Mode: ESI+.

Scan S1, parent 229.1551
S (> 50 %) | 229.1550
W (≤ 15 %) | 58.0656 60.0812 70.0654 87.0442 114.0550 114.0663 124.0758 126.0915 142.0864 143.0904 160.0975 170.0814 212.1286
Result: Losses from the precursor: C3H9N to 170.0814. [M]+ of C11H21N2O3; best candidate, uncertain: Tmap, CC(C(=O)N1CCCC1C(=O)[O-])[N+](C)(C)C. Confidence 0.69. Observed at 0.4 min.
Structure candidates for C11H20N2O3 [M]+, most likely first: Tmap, CC(C(=O)N1CCCC1C(=O)[O-])[N+](C)(C)C: 69% | not listed: 31%

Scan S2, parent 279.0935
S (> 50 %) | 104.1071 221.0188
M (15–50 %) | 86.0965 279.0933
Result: By mass alone: 104.1071 C5H14NO+, 86.0965 C5H12N+. Possible markers: 104.1071 (choline), 86.0965 (leucine or isoleucine immonium). Observed at 0.2 min.

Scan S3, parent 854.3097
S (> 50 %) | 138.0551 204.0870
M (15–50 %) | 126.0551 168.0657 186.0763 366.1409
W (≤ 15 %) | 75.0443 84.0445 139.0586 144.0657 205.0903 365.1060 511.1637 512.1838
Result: Fragments: 204.0870 C8H14NO5+, 186.0763 C8H12NO4+, 168.0657 C8H10NO3+, 138.0551 C7H8NO2+. Likely formula C32H55NO25 ([M+H]+, ion C32H56NO25+). Confidence 0.99. Observed at 0.3 min.
Structure candidates for C32H55NO25 [M+H]+, most likely first: CC(=O)NC1C(OC2C(O)C(CO)OC(OC3C(CO)OC(O)C(O)C3O)C2O)OC(CO)C(OC2OC(C)C(O)C(O)C2O)C1OC1OC(CO)C(O)C(O)C1O: 5% | Glycan LNFP III, CC(=O)NC1C(OC2C(O)C(CO)OC(OC3C(CO)OC(O)C(O)C3O)C2O)OC(CO)C(OC2OC(CO)C(O)C(O)C2O)C1OC1OC(C)C(O)C(O)C1O: 5% | CC(=O)NC1C(OC2C(CO)OC(OC3C(CO)OC(O)C(O)C3O)C(O)C2O)OC(CO)C(OC2OC(CO)C(O)C(O)C2O)C1OC1OC(C)C(O)C(O)C1O: 4% | Lacto-N-fucopentaose-2, CC(=O)NC1C(OC2C(O)C(CO)OC(OC(C(O)CO)C(O)C(O)C=O)C2O)OC(CO)C(OC2OC(C)C(O)C(O)C2O)C1OC1OC(CO)C(O)C(O)C1O: 4% | not listed: 82%

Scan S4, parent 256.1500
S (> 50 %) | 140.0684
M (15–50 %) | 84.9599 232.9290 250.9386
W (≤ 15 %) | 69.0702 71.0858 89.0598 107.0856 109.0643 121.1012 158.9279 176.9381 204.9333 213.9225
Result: By mass alone: 89.0598 C4H9O2+, 71.0858 C5H11+, 69.0702 C5H9+. Observed at 0.1 min.

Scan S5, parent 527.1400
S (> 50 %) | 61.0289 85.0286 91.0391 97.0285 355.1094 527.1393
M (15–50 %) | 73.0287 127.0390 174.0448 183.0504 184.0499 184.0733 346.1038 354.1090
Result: Best ion formula, uncertain: C18H32KO15+. Confidence 0.63. Observed at 0.3 min.

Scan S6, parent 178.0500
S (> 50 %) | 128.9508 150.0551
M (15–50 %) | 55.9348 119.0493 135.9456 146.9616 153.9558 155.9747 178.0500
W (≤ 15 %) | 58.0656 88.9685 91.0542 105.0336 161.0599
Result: Losses from the precursor: CO to 150.0551. Main product ions: 150.0551 C8H8NO2+, 119.0493 C8H7O+, 105.0336 C7H5O+. Best ion formula, uncertain: C9H8NO3+. Observed at 0.1 min.

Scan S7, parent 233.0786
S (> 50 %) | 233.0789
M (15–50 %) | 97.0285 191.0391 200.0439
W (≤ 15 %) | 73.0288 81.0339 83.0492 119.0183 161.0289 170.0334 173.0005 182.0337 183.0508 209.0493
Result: Fragment formulas: 97.0285 C5H5O2+, 73.0288 C3H5O2+. Best ion formula, uncertain: C11H14NaO4+. Observed at 0.2 min.

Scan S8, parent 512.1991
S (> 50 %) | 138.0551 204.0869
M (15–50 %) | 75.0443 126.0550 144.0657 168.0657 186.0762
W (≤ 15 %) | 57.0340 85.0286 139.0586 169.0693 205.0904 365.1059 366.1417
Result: Tentatively globo-H, CC(=O)NC1C(O)OC(CO)C(O)C1OC1OC(CO)C(O)C(O)C1OC1OC(C)C(O)C(O)C1O or a related isomer (C20H35NO15, [M+H-H2O]+). Confidence 0.52. Observed at 0.3 min.
Structure candidates for C20H35NO15 [M+H-H2O]+, most likely first: globo-H, CC(=O)NC1C(O)OC(CO)C(O)C1OC1OC(CO)C(O)C(O)C1OC1OC(C)C(O)C(O)C1O: 26% | Glycan Le-X Trisaccharide, CC(=O)NC1C(O)OC(CO)C(OC2OC(CO)C(O)C(O)C2O)C1OC1OC(C)C(O)C(O)C1O: 8% | Glycan Le-A Trisaccharide, CC(=O)NC1C(O)OC(CO)C(OC2OC(C)C(O)C(O)C2O)C1OC1OC(CO)C(O)C(O)C1O: 6% | not listed: 60%

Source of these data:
Source: Homo sapiens
Instrument: Q Exactive
Sample metadata: time: day 7; extract: ethanol-water (9:1); material: colostrum; method: C18 reverse phase, positive ESI, Q Exactive
Repository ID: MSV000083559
